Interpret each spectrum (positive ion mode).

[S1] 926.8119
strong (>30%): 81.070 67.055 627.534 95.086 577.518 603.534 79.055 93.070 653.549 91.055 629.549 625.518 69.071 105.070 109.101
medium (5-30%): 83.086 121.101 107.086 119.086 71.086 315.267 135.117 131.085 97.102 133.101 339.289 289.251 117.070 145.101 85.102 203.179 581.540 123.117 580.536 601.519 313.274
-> Best ion formula, uncertain: C59H106NO6+. RT 16.2 min. Collision energy 40.

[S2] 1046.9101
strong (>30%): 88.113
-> Best ion formula, uncertain: C68H120NO6+. Class: Glycerolipids. RT 16.2 min. Collision energy 40.

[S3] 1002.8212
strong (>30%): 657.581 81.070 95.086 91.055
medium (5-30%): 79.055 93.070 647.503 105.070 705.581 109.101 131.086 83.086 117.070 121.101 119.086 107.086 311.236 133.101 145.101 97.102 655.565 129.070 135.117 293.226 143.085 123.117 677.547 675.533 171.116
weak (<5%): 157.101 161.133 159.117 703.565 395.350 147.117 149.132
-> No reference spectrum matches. No confident formula. By mass alone: 145.101 C11H13+, 143.085 C11H11+, 135.117 C10H15+, 133.101 C10H13+, 131.086 C10H11+, 129.070 C10H9+, 123.117 C9H15+, 121.101 C9H13+, 119.086 C9H11+, 117.070 C9H9+, 109.101 C8H13+, 107.086 C8H11+, 105.070 C8H9+, 97.102 C7H13+, 95.086 C7H11+, 93.070 C7H9+, 91.055 C7H7+, 83.086 C6H11+, 81.070 C6H9+, 79.055 C6H7+. The spectrum may be mixed. RT 16.2 min. Collision energy 40.

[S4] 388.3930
strong (>30%): 388.393 [C27H50N+ (precursor)] 91.055 [C7H7+] 58.066 [C3H8N+]
medium (5-30%): 119.086 [C9H11+] 88.113 [C5H14N+] 296.330 102.128 [C6H16N+] 89.060
weak (<5%): 60.082 [C3H10N+] 74.097 [C4H12N+] 371.228 133.086 268.299 59.061 65.039 117.070
-> Likely N-Benzyldimethylstearyl ammonium, CCCCCCCCCCCCCCCCCC[N+](C)(C)Cc1ccccc1 or a close isomer (C27H50N, [M]+). RT 16.2 min. Collision energy 40.
Chance of each structure for C27H50N [M]+: N-Benzyldimethylstearyl ammonium, CCCCCCCCCCCCCCCCCC[N+](C)(C)Cc1ccccc1, p=0.80; hexadecyl-dimethyl-(1-phenylpropan-2-yl)azanium, CCCCCCCCCCCCCCCC[N+](C)(C)C(C)Cc1ccccc1, p=0.12; none of these, p=0.08

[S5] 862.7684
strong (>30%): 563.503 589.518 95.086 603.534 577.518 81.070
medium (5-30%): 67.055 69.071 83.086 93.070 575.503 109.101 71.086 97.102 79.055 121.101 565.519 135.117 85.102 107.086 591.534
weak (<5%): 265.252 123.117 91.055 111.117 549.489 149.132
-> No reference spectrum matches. No confident formula. By mass alone: 135.117 C10H15+, 121.101 C9H13+, 109.101 C8H13+, 107.086 C8H11+, 97.102 C7H13+, 95.086 C7H11+, 93.070 C7H9+, 85.102 C6H13+, 83.086 C6H11+, 81.070 C6H9+, 79.055 C6H7+, 71.086 C5H11+, 69.071 C5H9+, 67.055 C5H7+. The spectrum may be mixed. RT 16.2 min. Collision energy 40.

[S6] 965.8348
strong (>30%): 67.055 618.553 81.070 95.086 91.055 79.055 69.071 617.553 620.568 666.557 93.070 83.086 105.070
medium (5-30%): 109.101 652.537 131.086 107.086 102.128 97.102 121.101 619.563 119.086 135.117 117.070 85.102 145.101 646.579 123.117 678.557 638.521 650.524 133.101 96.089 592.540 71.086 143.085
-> Ion formula C62H110NO6+; adduct and structure open. Class: Glycerolipids. What was isolated is the M+1 isotope of that ion. RT 16.2 min. Collision energy 40.

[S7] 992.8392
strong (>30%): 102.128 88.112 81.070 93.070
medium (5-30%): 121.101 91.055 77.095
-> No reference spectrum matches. No confident formula. By mass alone: 102.128 C6H16N+, 93.070 C7H9+, 91.055 C7H7+, 88.112 C5H14N+, 81.070 C6H9+. The spectrum may be mixed. RT 16.2 min. Collision energy 40.

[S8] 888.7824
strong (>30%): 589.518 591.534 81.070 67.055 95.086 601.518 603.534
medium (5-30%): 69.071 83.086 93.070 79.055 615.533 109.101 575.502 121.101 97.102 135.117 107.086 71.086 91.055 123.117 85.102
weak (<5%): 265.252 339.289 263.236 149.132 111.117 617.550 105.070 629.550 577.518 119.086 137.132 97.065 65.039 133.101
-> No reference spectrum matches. No confident formula. By mass alone: 135.117 C10H15+, 123.117 C9H15+, 121.101 C9H13+, 109.101 C8H13+, 107.086 C8H11+, 97.102 C7H13+, 95.086 C7H11+, 93.070 C7H9+, 91.055 C7H7+, 85.102 C6H13+, 83.086 C6H11+, 81.070 C6H9+, 79.055 C6H7+, 71.086 C5H11+, 69.071 C5H9+, 67.055 C5H7+. The spectrum may be mixed. RT 16.2 min. Collision energy 40.

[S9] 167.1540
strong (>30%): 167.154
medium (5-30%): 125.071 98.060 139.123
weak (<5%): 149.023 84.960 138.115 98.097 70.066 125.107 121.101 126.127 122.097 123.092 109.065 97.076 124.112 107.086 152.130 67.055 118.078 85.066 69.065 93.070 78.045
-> Best ion formula, uncertain: C10H19N2+. RT 16.2 min. Collision energy 40.

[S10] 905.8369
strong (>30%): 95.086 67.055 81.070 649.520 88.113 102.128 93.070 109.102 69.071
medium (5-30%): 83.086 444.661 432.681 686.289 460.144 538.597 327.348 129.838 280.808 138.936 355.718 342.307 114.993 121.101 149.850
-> Best ion formula, uncertain: C57H110NO6+. What was isolated is the M+1 isotope of that ion. RT 16.2 min. Collision energy 40.

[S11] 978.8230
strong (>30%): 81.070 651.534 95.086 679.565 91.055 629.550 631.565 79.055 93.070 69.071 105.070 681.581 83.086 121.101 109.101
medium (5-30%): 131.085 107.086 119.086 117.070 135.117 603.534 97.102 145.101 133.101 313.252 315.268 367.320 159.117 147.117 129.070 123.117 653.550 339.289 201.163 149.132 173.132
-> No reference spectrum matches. No confident formula. By mass alone: 159.117 C12H15+, 149.132 C11H17+, 147.117 C11H15+, 145.101 C11H13+, 135.117 C10H15+, 133.101 C10H13+, 131.085 C10H11+, 129.070 C10H9+, 123.117 C9H15+, 121.101 C9H13+, 119.086 C9H11+, 117.070 C9H9+, 109.101 C8H13+, 107.086 C8H11+, 105.070 C8H9+, 97.102 C7H13+, 95.086 C7H11+, 93.070 C7H9+, 91.055 C7H7+, 83.086 C6H11+, 81.070 C6H9+, 79.055 C6H7+, 69.071 C5H9+. The spectrum may be mixed. RT 16.3 min. Collision energy 40.

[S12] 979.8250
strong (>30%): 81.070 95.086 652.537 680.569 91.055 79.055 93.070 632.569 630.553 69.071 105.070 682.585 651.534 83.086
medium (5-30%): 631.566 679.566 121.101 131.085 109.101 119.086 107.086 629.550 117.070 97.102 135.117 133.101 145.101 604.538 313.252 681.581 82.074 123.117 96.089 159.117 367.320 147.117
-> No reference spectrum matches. No confident formula. By mass alone: 159.117 C12H15+, 147.117 C11H15+, 145.101 C11H13+, 135.117 C10H15+, 133.101 C10H13+, 131.085 C10H11+, 123.117 C9H15+, 121.101 C9H13+, 119.086 C9H11+, 117.070 C9H9+, 109.101 C8H13+, 107.086 C8H11+, 105.070 C8H9+, 97.102 C7H13+, 95.086 C7H11+, 93.070 C7H9+, 91.055 C7H7+, 83.086 C6H11+, 81.070 C6H9+, 79.055 C6H7+, 69.071 C5H9+. The spectrum may be mixed. RT 16.3 min. Collision energy 40.

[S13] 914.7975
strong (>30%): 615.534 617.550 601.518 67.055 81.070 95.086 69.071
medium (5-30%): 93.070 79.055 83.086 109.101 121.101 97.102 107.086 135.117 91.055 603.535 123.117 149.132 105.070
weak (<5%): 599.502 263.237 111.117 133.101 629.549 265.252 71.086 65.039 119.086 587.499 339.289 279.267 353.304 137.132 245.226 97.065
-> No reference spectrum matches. No confident formula. By mass alone: 149.132 C11H17+, 135.117 C10H15+, 123.117 C9H15+, 121.101 C9H13+, 109.101 C8H13+, 107.086 C8H11+, 105.070 C8H9+, 97.102 C7H13+, 95.086 C7H11+, 93.070 C7H9+, 91.055 C7H7+, 83.086 C6H11+, 81.070 C6H9+, 79.055 C6H7+, 69.071 C5H9+, 67.055 C5H7+. The spectrum may be mixed. RT 16.3 min. Collision energy 40.

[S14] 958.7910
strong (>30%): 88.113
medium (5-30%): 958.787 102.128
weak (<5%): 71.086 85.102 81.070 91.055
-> Best ion formula, uncertain: C61H106NaO6+. What was isolated is the M+1 isotope of that ion. The spectrum may be mixed. RT 16.3 min. Collision energy 40.

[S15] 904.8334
strong (>30%): 81.070 [C6H9+] 67.055 [C5H7+] 604.535 [C38H70NO4+] 95.086 [C7H11+] 605.542 [C38H71NO4+•] 602.522 69.071 [C5H9+] 79.055 [C6H7+] 603.527 [C38H69NO4+•] 88.112 606.549 [C38H72NO4+] 109.101 [C8H13+]
medium (5-30%): 102.128 581.531 867.199 564.190 74.097 190.017 444.808 91.055 [C7H7+] 105.071 [C8H9+] 536.633 93.071 [C7H9+] 397.788 121.100 76.973 158.040
-> Best ion formula, uncertain: C57H110NO6+. RT 16.3 min. Collision energy 40.

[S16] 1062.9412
strong (>30%): 102.128
medium (5-30%): 85.102 [C6H13+]
-> Best ion formula, uncertain: C69H124NO6+. RT 16.3 min. Collision energy 40.

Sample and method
Organism: Mus musculus
Acquired on: Thermo Q Exactive Plus Orbitrap
Study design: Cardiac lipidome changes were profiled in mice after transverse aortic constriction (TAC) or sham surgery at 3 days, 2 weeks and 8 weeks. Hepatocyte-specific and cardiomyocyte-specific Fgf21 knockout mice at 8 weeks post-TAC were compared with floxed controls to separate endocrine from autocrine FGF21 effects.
Material: heart
Method: positive ion mode, reversed phase C18
Genotype: Fgf21 floxed control (wild type)
Time: 3 days post-surgery
Treatment: transverse aortic constriction
Title: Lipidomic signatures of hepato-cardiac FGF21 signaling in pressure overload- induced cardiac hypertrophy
